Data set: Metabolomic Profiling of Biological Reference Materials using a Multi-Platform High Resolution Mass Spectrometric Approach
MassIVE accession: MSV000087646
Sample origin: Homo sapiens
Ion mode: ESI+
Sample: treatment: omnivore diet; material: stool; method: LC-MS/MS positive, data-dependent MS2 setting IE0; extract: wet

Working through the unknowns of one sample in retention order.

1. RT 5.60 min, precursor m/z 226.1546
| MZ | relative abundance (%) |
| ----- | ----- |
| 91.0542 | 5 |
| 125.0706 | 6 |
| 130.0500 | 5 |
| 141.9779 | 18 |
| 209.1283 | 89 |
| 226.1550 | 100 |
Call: Mass differences fit NH3 to 209.1283. Ion C11H20N3O2+, likely [M+H]+ of C11H19N3O2; structure open. (p = 0.70)

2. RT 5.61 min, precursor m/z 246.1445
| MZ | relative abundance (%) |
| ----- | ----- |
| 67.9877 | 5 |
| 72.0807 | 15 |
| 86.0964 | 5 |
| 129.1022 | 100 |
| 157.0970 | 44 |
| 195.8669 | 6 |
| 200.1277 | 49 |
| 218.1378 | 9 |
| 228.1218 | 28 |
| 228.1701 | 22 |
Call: Ion C10H20N3O4+, likely [M+H]+ of C10H19N3O4; structure open. (p = 0.88)

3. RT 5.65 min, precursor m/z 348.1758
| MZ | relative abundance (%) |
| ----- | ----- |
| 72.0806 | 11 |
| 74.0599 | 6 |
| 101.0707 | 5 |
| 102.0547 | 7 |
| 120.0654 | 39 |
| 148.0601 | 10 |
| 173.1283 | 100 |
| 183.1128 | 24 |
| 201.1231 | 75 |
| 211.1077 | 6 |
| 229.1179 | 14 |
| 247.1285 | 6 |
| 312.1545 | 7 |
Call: [M+H]+ of C14H25N3O7; a weak lead is Thr-Val-Glu, CC(C)C(NC(=O)C(N)C(C)O)C(=O)NC(CCC(=O)O)C(=O)O or something close to it. (p = 0.52).
Chance of each structure for C14H25N3O7 [M+H]+: Thr-Val-Glu, CC(C)C(NC(=O)C(N)C(C)O)C(=O)NC(CCC(=O)O)C(=O)O, p=0.32; none of these, p=0.68

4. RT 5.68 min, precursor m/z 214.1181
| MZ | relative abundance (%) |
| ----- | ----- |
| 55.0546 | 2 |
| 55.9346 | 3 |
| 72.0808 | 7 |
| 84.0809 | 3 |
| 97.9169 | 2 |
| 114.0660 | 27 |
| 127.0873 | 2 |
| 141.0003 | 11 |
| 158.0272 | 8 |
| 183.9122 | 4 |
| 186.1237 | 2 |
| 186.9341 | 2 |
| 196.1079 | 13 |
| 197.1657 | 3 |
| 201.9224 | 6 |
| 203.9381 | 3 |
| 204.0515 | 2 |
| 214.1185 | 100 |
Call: Mass differences fit H2O to 196.1079. Best ion formula, uncertain: C9H16N3O3+. (p = 0.77)

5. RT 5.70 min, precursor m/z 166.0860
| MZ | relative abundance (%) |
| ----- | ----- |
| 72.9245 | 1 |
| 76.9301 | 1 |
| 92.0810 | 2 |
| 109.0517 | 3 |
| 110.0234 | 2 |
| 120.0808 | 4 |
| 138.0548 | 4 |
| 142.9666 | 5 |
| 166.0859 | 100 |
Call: Mass differences fit C2H4 to 138.0548, CH2O2 to 120.0808, C4H8 to 110.0234. Ion C9H12NO2+, likely [M+H]+ of C9H11NO2; structure open. (p = 0.99).
Chance of each structure for C9H11NO2 [M+H]+: Ethyl 3-aminobenzoate, CCOC(=O)c1cccc(N)c1, p=0.30; ethyl 2-cyanocyclopentene-1-carboxylate, CCOC(=O)C1=C(C#N)CCC1, p=0.04; 3-ethoxy-5-methylpyridine-4-carbaldehyde, CCOc1cncc(C)c1C=O, p=0.03; none of these, p=0.63

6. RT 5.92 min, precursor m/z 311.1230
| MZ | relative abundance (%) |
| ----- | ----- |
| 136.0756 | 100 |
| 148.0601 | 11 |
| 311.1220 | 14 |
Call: [M+H]+ of C14H18N2O6; a weak lead is tyrosylglutamic acid, NC(Cc1ccc(O)cc1)C(=O)NC(CCC(=O)O)C(=O)O or something close to it. Class: Carboxylic acids and derivatives. (p = 0.53).
Chance of each structure for C14H18N2O6 [M+H]+: tyrosylglutamic acid, NC(Cc1ccc(O)cc1)C(=O)NC(CCC(=O)O)C(=O)O, p=0.40; none of these, p=0.60

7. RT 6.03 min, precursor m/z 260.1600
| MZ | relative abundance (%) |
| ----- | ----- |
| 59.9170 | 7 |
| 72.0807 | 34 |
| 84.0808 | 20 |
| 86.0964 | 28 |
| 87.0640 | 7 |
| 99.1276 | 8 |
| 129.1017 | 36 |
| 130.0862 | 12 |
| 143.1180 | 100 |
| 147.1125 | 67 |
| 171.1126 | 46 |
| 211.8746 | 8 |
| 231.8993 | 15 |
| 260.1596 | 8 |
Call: Ion C11H22N3O4+, likely [M+H]+ of C11H21N3O4; structure open. Class: Carboxylic acids and derivatives. (p = 0.87).
Chance of each structure for C11H21N3O4 [M+H]+: Gly-Ile-Ala, CCC(C)C(NC(=O)CN)C(=O)NC(C)C(=O)O, p=0.16; Gly-Leu-Ala, CC(C)CC(NC(=O)CN)C(=O)NC(C)C(=O)O, p=0.09; none of these, p=0.75

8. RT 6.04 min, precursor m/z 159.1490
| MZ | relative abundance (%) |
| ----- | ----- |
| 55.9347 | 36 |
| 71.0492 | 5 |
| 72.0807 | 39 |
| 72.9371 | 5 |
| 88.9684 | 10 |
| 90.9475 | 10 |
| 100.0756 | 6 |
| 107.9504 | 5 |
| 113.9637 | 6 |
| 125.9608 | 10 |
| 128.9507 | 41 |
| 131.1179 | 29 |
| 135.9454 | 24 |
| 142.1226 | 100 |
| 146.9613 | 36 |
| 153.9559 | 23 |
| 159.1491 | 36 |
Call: Mass differences fit NH3 to 142.1226, C2H4 to 131.1179. Ion C8H19N2O+, likely [M+H]+ of C8H18N2O; structure open.

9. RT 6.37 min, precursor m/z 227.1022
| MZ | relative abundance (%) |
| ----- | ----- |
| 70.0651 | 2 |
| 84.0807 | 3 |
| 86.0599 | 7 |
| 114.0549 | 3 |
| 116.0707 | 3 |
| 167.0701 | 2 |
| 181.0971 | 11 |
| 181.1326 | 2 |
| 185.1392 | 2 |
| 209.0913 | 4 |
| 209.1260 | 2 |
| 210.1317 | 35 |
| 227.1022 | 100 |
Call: Mass differences fit H2O to 209.0913, CH2O2 to 181.0971. Ion C10H15N2O4+, likely [M+H]+ of C10H14N2O4; structure open.

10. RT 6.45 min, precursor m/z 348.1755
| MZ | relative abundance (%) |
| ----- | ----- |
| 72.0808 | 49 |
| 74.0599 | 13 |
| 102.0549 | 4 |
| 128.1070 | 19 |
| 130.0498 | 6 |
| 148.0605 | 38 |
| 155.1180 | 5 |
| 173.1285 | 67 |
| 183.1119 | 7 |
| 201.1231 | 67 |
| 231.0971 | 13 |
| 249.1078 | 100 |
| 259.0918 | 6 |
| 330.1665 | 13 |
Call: [M+H]+ of C14H25N3O7; a weak lead is Val-Thr-Glu, CC(C)C(N)C(=O)NC(C(=O)NC(CCC(=O)O)C(=O)O)C(C)O or something close to it. (p = 0.52).
Chance of each structure for C14H25N3O7 [M+H]+: Val-Thr-Glu, CC(C)C(N)C(=O)NC(C(=O)NC(CCC(=O)O)C(=O)O)C(C)O, p=0.29; none of these, p=0.71

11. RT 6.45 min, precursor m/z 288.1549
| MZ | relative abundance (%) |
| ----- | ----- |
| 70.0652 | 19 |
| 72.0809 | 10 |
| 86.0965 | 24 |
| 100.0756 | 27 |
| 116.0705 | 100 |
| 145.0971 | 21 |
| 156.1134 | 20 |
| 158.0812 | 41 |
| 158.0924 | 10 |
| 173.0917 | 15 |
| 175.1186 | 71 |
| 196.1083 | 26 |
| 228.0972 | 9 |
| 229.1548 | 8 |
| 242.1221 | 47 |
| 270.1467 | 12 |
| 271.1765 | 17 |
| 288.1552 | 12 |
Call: Mass differences fit C5H8O4 to 156.1134. Ion C12H22N3O5+, likely [M+H]+ of C12H21N3O5; structure open. (p = 0.75).
Chance of each structure for C12H21N3O5 [M+H]+: Ala-Thr-Pro, CC(N)C(=O)NC(C(=O)N1CCCC1C(=O)O)C(C)O, p=0.13; Thr-Ala-Pro, CC(NC(=O)C(N)C(C)O)C(=O)N1CCCC1C(=O)O, p=0.08; none of these, p=0.79

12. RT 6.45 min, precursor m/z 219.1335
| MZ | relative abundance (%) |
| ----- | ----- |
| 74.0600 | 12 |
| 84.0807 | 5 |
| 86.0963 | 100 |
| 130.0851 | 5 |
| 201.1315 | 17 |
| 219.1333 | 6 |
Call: Ion C9H19N2O4+, likely [M+H]+ of C9H18N2O4; structure open. Class: Carboxylic acids and derivatives. (p = 0.78)

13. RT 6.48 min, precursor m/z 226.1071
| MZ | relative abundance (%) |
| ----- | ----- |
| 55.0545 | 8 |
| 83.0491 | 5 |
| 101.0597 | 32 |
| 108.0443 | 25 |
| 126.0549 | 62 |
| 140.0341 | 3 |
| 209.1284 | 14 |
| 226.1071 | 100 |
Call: Ion C11H16NO4+, likely [M+H]+ of C11H15NO4; structure open. (p = 0.84)

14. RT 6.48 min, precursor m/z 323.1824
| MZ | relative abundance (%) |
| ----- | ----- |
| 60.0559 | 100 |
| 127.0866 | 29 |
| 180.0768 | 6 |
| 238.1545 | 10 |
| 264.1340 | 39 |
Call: Best ion formula, uncertain: C14H23N6O3+. (p = 0.58)

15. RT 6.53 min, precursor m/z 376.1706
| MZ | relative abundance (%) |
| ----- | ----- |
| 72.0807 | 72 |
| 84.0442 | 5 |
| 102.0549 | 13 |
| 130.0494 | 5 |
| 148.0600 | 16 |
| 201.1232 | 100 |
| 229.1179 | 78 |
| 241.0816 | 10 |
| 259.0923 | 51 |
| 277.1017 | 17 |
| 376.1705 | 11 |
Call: Main product ions: 229.1179 C10H17N2O4+, 201.1232 C9H17N2O3+, 72.0807 C4H10N+. [M+H]+ of C15H25N3O8; a weak lead is Val-Glu-Glu, CC(C)C(N)C(=O)NC(CCC(=O)O)C(=O)NC(CCC(=O)O)C(=O)O or something close to it. Class: Polypeptides. (p = 0.52).
Chance of each structure for C15H25N3O8 [M+H]+: Val-Glu-Glu, CC(C)C(N)C(=O)NC(CCC(=O)O)C(=O)NC(CCC(=O)O)C(=O)O, p=0.36; none of these, p=0.64

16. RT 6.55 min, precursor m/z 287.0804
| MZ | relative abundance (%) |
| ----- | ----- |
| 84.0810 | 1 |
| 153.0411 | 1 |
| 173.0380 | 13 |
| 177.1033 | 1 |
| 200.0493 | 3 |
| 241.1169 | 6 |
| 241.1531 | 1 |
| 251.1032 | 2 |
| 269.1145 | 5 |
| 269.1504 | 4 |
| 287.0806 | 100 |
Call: Mass differences fit HCl to 251.1032. Small ions: 84.0810 C5H10N+. No formula scored well. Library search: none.

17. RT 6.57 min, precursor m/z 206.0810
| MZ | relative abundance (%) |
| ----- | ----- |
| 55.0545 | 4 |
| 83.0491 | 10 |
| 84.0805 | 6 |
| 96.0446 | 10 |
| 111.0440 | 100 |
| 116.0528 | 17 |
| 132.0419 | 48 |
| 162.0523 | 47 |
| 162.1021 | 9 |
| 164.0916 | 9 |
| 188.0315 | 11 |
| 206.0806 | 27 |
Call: Best ion formula, uncertain: C11H12NO3+. This spectrum alone may not be enough to confirm it.

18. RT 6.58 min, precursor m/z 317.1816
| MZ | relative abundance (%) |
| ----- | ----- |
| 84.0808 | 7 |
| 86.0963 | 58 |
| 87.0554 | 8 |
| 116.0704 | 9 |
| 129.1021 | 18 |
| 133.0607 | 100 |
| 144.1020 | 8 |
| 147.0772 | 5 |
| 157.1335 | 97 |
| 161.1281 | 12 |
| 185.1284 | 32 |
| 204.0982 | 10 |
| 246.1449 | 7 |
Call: Main product ions: 185.1284 C9H17N2O2+, 161.1281 C7H17N2O2+, 157.1335 C8H17N2O+, 133.0607 C4H9N2O3+, 129.1021 C6H13N2O+, 86.0963 C5H12N+. [M+H]+ of C13H24N4O5; a weak lead is Ile-Ala-Asn, CCC(C)C(N)C(=O)NC(C)C(=O)NC(CC(N)=O)C(=O)O or something close to it. Class: Polypeptides. (p = 0.51).
Chance of each structure for C13H24N4O5 [M+H]+: Ile-Ala-Asn, CCC(C)C(N)C(=O)NC(C)C(=O)NC(CC(N)=O)C(=O)O, p=0.41; none of these, p=0.59

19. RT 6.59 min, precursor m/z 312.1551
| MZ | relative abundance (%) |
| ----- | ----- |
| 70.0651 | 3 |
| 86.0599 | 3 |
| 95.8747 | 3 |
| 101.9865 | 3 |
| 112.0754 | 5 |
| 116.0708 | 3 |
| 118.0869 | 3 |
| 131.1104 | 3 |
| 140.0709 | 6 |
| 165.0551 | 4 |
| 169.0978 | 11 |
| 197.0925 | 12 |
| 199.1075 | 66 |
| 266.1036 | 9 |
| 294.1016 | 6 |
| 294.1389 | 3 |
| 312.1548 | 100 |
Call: Fragment formulas: 199.1075 C9H15N2O3+, 197.0925 C9H13N2O3+, 169.0978 C8H13N2O2+, 140.0709 C7H10NO2+. Best ion formula, uncertain: C14H22N3O5+. (p = 0.89).
Chance of each structure for C14H21N3O5 [M+H]+: CC(=O)N1CCCC1C(=O)NCC(=O)N1CCCC1C(=O)O, p=0.15; none of these, p=0.85

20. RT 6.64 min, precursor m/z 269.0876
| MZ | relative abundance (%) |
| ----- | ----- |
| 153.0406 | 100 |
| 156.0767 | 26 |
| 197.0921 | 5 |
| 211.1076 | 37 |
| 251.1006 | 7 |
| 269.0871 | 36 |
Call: Ion C10H13N4O5+, likely [M+H]+ of C10H12N4O5; structure open. (p = 0.84)

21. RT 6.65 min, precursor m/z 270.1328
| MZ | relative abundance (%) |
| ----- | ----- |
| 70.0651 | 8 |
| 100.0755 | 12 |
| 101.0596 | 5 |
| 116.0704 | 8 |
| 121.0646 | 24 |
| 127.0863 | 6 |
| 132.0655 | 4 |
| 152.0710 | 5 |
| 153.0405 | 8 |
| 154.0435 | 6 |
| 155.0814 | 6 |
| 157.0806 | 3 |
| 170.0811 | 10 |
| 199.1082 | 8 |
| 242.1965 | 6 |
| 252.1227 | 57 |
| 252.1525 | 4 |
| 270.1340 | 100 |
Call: Mass differences fit H2O to 252.1227. Tentative formulas, best first: C13H20NO5+ 0.93. The first would be C13H19NO5 as [M+H]+. If C13H20NO5+: fragments: 252.1227 C13H18NO4+, 170.0811 C8H12NO3+, 121.0646 C8H9O+, 116.0704 C5H10NO2+, 100.0755 C5H10NO+, 70.0651 C4H8N+. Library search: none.

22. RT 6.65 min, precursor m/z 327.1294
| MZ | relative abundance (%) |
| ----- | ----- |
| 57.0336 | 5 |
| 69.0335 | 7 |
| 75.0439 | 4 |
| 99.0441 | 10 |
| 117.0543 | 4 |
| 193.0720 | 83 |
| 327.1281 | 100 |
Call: Tentatively 6,7-Dimethyl-8-ribityllumazine, Cc1nc2c(=O)nc(O)nc-2n(CC(O)C(O)C(O)CO)c1C (C13H18N4O6, [M+H]+). Class: Pteridines and derivatives. (p = 0.60).
Chance of each structure for C13H18N4O6 [M+H]+: 6,7-Dimethyl-8-ribityllumazine, Cc1nc2c(=O)nc(O)nc-2n(CC(O)C(O)C(O)CO)c1C, p=0.60; C=c1nc2c(c(=O)[nH]1)=NC(CO)=CN2CC(O)C(O)C(O)CO, p=0.06; CC1=Nc2c(nc(O)[nH]c2=O)N2CC(C(O)C(O)CO)OC12C, p=0.04; none of these, p=0.30

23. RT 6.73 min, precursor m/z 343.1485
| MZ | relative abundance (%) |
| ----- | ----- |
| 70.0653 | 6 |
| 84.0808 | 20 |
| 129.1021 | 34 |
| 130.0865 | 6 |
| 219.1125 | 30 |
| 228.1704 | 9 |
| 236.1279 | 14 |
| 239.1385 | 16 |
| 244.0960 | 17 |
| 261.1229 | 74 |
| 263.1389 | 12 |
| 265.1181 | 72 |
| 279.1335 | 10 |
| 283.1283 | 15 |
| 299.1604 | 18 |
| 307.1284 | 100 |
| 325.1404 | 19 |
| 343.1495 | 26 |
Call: Mass differences fit 2 H2O to 307.1284, C2H4O2 to 283.1283, CH2O2 + H2O to 279.1335. Assigned ions: 307.1284 C15H19N2O5+, 265.1181 C13H17N2O4+, 261.1229 C14H17N2O3+, 219.1125 C12H15N2O2+, 129.1021 C6H13N2O+, 84.0808 C5H10N+. Ion C15H23N2O7+, likely [M+H]+ of C15H22N2O7; structure open. Class: Carboxylic acids and derivatives. (p = 0.88)

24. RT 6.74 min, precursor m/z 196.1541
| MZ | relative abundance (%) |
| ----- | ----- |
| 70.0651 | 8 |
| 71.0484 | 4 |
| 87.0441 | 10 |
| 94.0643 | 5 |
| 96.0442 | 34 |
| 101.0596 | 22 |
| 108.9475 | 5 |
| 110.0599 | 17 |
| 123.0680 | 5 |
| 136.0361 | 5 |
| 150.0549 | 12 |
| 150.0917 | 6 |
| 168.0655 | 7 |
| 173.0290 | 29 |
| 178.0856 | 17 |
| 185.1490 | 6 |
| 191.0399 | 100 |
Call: No formula scored well. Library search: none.

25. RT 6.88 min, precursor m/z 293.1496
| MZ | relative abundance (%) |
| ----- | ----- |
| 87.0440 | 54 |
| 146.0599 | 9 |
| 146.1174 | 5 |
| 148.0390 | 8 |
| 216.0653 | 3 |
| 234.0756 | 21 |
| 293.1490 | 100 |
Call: Mass differences fit C3H9N to 234.0756. Fragments: 234.0756 C12H12NO4+, 87.0440 C4H7O2+. Ion C15H21N2O4+, likely [M]+ of C15H21N2O4; structure open. (p = 0.87).
Chance of each structure for C15H21N2O4 [M]+: C[N+](C)(C)CCOC(=O)CC1(O)C(=O)Nc2ccccc21 (in silico), p=0.23; none of these, p=0.77
